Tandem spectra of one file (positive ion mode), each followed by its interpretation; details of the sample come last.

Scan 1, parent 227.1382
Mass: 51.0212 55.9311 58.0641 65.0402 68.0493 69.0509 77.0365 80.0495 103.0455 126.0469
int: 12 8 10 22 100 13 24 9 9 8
ion: [C4H3+ (C7H16N2O3 lost)] - [C3H8N+ (C8H11NO3 lost)] - [C4H6N+ (C7H13NO3 lost)] - - [C5H6N+ (C6H13NO3 lost)] - -
Annotation: Tentatively cyclo(L-Leu-L-4-Hyp), CC(C)CC1NC(=O)C2CC(O)CN2C1=O or a related isomer (C11H18N2O3, [M+H]+). This scan alone may not settle the call. Elutes at 65 s.
Structure candidates for C11H18N2O3 [M+H]+, most likely first: cyclo(L-Leu-L-4-Hyp), CC(C)CC1NC(=O)C2CC(O)CN2C1=O 21%; CC(C)CC1NC(=O)C2C(O)CCN2C1=O 5%; CCC(C)C1NC(=O)C2CC(O)CN2C1=O 4%; CCC(C)C1NC(=O)C2C(O)CCN2C1=O 4%; other 66%

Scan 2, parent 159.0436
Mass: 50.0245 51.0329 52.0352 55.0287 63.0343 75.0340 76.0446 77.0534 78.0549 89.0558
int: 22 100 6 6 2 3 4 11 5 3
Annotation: The ion is C10H7O2+. This scan alone may not settle the call. Some main peaks are unassigned, so the spectrum may be mixed. Elutes at 65 s.

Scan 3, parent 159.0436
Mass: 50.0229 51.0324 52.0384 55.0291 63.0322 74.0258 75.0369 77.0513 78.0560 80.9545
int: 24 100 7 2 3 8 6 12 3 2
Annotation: The ion is C10H7O2+. This scan alone may not settle the call. Some main peaks are unassigned, so the spectrum may be mixed. Elutes at 66 s.

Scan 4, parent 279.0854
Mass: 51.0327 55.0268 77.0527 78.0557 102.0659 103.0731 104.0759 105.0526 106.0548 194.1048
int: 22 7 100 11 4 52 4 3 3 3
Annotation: Ion formula probably C14H15O6+. This scan alone may not settle the call. Some main peaks are unassigned, so the spectrum may be mixed. Elutes at 66 s.

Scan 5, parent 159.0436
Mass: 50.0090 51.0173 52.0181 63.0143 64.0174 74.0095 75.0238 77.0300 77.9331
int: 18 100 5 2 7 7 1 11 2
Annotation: The ion is C10H7O2+. This scan alone may not settle the call. Some main peaks are unassigned, so the spectrum may be mixed. Elutes at 67 s.

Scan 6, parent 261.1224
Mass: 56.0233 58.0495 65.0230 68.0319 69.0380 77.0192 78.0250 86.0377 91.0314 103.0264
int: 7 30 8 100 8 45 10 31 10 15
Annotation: Ion formula probably C14H17N2O3+. This scan alone may not settle the call. Some main peaks are unassigned, so the spectrum may be mixed. Elutes at 67 s.

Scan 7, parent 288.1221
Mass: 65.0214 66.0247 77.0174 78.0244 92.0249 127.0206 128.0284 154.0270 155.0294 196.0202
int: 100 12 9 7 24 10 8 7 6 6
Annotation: Ion formula probably C16H18NO4+. This scan alone may not settle the call. Some main peaks are unassigned, so the spectrum may be mixed. Elutes at 67 s.

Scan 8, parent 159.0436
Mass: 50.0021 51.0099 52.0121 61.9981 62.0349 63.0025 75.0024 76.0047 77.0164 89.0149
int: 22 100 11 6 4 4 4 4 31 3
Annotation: The ion is C10H7O2+. This scan alone may not settle the call. Some main peaks are unassigned, so the spectrum may be mixed. Elutes at 67 s.

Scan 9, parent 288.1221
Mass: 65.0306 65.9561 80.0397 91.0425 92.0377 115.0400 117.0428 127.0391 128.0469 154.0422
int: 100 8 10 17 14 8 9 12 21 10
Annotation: Ion formula probably C16H18NO4+. This scan alone may not settle the call. Some main peaks are unassigned, so the spectrum may be mixed. Elutes at 68 s.

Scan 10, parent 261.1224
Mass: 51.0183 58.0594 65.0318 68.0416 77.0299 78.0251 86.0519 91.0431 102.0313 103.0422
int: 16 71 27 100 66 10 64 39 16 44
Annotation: Ion formula probably C14H17N2O3+. This scan alone may not settle the call. Some main peaks are unassigned, so the spectrum may be mixed. Elutes at 68 s.

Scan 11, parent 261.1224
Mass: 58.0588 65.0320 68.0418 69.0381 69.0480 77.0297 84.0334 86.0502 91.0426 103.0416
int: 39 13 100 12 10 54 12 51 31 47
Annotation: The ion is C14H17N2O3+. This scan alone may not settle the call. Some main peaks are unassigned, so the spectrum may be mixed. Elutes at 68 s.

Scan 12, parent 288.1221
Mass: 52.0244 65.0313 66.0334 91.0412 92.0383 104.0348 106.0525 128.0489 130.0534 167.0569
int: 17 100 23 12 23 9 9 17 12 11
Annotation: Ion formula probably C16H18NO4+. This scan alone may not settle the call. Some main peaks are unassigned, so the spectrum may be mixed. Elutes at 68 s.

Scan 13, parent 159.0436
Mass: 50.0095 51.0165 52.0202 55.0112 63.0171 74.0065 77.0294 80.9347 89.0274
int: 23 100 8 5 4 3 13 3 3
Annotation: The ion is C10H7O2+. This scan alone may not settle the call. Some main peaks are unassigned, so the spectrum may be mixed. Elutes at 69 s.

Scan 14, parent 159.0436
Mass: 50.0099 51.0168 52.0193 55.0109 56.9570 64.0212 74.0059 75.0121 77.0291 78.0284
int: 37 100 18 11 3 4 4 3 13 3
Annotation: The ion is C10H7O2+. This scan alone may not settle the call. Some main peaks are unassigned, so the spectrum may be mixed. Elutes at 71 s.

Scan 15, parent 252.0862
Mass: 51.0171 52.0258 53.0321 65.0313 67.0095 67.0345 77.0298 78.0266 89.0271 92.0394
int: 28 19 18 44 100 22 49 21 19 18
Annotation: Ion formula probably C12H14NO5+. This ion alone may not settle the call. Some main peaks are unassigned, so the spectrum may be mixed. Elutes at 71 s.

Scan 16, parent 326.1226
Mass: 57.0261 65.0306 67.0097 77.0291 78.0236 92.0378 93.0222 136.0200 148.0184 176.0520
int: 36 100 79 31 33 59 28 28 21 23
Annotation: No annotation. Elutes at 71 s.

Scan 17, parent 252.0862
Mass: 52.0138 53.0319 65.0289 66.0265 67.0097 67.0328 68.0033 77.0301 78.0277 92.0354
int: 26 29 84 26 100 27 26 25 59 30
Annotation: Ion formula probably C12H14NO5+. This ion alone may not settle the call. Some main peaks are unassigned, so the spectrum may be mixed. Elutes at 72 s.

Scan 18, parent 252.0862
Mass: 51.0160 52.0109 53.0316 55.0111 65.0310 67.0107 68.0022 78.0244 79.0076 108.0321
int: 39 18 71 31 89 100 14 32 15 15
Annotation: Ion formula probably C12H14NO5+. This ion alone may not settle the call. Some main peaks are unassigned, so the spectrum may be mixed. Elutes at 72 s.

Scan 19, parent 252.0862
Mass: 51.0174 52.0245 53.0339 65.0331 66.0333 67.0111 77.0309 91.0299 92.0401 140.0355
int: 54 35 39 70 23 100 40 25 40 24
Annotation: Ion formula probably C12H14NO5+. This ion alone may not settle the call. Some main peaks are unassigned, so the spectrum may be mixed. Elutes at 73 s.

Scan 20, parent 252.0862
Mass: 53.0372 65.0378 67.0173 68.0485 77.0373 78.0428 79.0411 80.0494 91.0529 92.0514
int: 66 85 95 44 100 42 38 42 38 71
ion: [C4H5+ (C8H9NO5 lost)] [C5H5+ (C7H9NO5 lost)] [C4H3O+ (C8H11NO4 lost)] [C4H6N+ (C8H8O5 lost)] [C6H5+ (C6H9NO5 lost)] - - [C5H6N+ (C7H8O5 lost)] [C7H7+ (C5H7NO5 lost)] -
Annotation: Ion formula probably C12H14NO5+. Elutes at 73 s.

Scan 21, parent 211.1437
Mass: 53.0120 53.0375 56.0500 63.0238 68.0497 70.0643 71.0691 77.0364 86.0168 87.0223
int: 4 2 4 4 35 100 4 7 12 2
ion: - - - [C5H3+ (C6H16N2O2 lost)] [C4H6N+ (C7H13NO2 lost)] [C4H8N+ (C7H11NO2 lost)] - - - -
Annotation: Tentatively Cyclo(proline-leucine), CC(C)CC1NC(=O)C2CCCN2C1=O or a related isomer (C11H18N2O2, [M+H]+). Likely class: Carboxylic acids and derivatives. Elutes at 74 s.
Structure candidates for C11H18N2O2 [M+H]+, most likely first: Cyclo(proline-leucine), CC(C)CC1NC(=O)C2CCCN2C1=O 50%; other 50%

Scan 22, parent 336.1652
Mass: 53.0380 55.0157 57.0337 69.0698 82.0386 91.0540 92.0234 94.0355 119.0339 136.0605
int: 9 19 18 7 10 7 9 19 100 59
ion: [C4H5+] - [C3H5O+] [C5H9+] [C3H4N3+] [C7H7+] [C4H2N3+] - - -
Annotation: Ion formula probably C15H22N5O4+. Elutes at 74 s.

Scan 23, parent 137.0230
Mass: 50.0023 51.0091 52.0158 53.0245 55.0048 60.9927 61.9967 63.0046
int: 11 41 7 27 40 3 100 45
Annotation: The ion is C7H5O3+. This scan alone may not settle the call. Some main peaks are unassigned, so the spectrum may be mixed. Elutes at 77 s.

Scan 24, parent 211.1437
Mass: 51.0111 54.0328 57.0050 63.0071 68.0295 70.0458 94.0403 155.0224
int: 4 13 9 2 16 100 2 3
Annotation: Ion formula probably C11H19N2O2+. Some main peaks are unassigned, so the spectrum may be mixed. Elutes at 77 s.

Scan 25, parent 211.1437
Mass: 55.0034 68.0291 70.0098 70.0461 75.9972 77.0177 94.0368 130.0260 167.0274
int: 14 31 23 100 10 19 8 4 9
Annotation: Ion formula probably C11H19N2O2+. This scan alone may not settle the call. Some main peaks are unassigned, so the spectrum may be mixed. Elutes at 77 s.

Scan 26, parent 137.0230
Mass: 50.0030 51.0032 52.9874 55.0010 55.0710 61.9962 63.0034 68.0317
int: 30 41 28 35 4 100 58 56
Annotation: The ion is C7H5O3+. This scan alone may not settle the call. Some main peaks are unassigned, so the spectrum may be mixed. Elutes at 78 s.

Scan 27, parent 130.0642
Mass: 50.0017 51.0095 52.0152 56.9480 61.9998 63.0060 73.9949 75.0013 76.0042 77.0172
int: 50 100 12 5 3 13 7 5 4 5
ion: [C3N+ (C6H8 lost)] - - - - - - - - -
Annotation: [M+H]+ of C9H7N, probably Quinoline, c1ccc2ncccc2c1. Elutes at 80 s.
Structure candidates for C9H7N [M+H]+, most likely first: Quinoline, c1ccc2ncccc2c1 74%; Isoquinoline, c1ccc2cnccc2c1 6%; other 20%

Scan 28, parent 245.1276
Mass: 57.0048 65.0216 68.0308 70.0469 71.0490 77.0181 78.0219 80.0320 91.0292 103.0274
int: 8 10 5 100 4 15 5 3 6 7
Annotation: Ion formula probably C14H17N2O2+. This scan alone may not settle the call. Some main peaks are unassigned, so the spectrum may be mixed. Elutes at 80 s.

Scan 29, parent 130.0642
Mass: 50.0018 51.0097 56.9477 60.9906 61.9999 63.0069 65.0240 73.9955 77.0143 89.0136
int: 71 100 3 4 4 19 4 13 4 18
ion: [C3N+ (C6H8 lost)] - - - - - - - - -
Annotation: [M+H]+ of C9H7N, probably Quinoline, c1ccc2ncccc2c1. Elutes at 80 s.
Structure candidates for C9H7N [M+H]+, most likely first: Quinoline, c1ccc2ncccc2c1 73%; Isoquinoline, c1ccc2cnccc2c1 6%; other 21%

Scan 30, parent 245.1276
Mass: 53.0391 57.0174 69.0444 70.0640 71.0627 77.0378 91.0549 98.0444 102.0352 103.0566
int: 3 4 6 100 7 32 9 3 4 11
ion: - - [C3H5N2+ (C11H12O2 lost)] [C4H8N+ (C10H9NO2 lost)] - [C6H5+ (C8H12N2O2 lost)] [C7H7+ (C7H10N2O2 lost)] - - -
Annotation: Tentatively cyclo(L-Phe-D-Pro), O=C1NC(Cc2ccccc2)C(=O)N2CCCC12 or a related isomer (C14H16N2O2, [M+H]+). Elutes at 81 s.
Structure candidates for C14H16N2O2 [M+H]+, most likely first: cyclo(L-Phe-D-Pro), O=C1NC(Cc2ccccc2)C(=O)N2CCCC12 70%; other 30%

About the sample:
Sample origin: Antarctic bacteria
Mass spectrometer: Agilent QTOF
Medium: CGA
Data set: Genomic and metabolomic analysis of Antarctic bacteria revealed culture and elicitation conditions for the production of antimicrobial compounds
Keywords: Metabolome, Antarctic, Bacteria
